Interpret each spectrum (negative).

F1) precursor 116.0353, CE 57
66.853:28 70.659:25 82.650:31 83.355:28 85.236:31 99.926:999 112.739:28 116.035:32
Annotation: Composition C4H6NO3-; not identified further. A better scan would help confirm this. Some main peaks are unassigned, so the spectrum may be mixed. The spectrum may be mixed. Elutes at 451 s.

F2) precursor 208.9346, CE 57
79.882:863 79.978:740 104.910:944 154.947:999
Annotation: Reads as inorganic or metal-containing ion. Estimated probability 0.65. Elutes at 449 s.

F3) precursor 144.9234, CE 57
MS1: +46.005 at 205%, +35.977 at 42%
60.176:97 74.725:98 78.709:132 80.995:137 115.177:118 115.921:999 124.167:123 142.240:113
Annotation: Reads as inorganic or metal-containing ion. A better scan would help confirm this. Estimated probability 0.78. Elutes at 451 s.

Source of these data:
MS platform: Thermo Q Exactive HF hybrid Orbitrap
Study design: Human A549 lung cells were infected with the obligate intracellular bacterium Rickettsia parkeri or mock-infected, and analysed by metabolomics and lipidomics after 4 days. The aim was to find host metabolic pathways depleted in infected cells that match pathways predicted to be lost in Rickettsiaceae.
Run details: run type: blank
Study: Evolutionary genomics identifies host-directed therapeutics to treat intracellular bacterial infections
